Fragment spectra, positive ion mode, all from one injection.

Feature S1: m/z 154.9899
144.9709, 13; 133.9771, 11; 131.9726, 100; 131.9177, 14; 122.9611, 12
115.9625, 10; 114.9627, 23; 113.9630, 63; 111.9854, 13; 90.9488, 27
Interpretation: Likely inorganic or metal-containing ion. (p = 0.80). Retention time: 675 s.

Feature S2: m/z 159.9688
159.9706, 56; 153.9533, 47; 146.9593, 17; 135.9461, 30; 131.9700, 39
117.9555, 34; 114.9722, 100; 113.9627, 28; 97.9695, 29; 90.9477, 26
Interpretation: Likely inorganic or metal-containing ion. (p = 0.80). Retention time: 679 s.

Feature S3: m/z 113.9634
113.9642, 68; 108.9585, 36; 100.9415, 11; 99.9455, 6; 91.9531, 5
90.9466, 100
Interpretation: Likely iron adduct ion: FeC2H4NO+. This scan alone may not settle the call. (p = 0.94). Retention time: 679 s.

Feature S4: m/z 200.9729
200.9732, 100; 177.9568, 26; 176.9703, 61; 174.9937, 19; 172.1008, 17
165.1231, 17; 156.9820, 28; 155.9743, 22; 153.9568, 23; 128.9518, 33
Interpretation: Precursor loses CO2 to 156.9820. No confident formula. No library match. Retention time: 684 s.

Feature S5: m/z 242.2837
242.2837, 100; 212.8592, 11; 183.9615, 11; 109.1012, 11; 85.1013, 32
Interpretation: The ion is C16H36N+. Retention time: 687 s.

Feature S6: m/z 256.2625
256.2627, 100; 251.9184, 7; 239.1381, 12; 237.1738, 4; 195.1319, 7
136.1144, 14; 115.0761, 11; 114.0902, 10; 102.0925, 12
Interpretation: Ion formula probably C16H34NO+. This scan alone may not settle the call. Retention time: 719 s.

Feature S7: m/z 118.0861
118.0853, 100 (C5H12NO2+ precursor); 101.0588, 11 (C5H9O2+ (loss of NH3)); 96.9944, 6
Interpretation: The ion is C5H12NO2+. This scan alone may not settle the call. (p = 0.91). Retention time: 726 s.

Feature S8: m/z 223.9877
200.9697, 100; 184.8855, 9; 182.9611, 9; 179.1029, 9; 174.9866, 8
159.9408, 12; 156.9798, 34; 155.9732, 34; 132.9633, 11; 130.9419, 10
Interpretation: Likely inorganic or metal-containing ion. (p = 0.80). Retention time: 731 s.

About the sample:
Instrument: maXis
Run type: blank
Project: AMG 500 09202016
Tags: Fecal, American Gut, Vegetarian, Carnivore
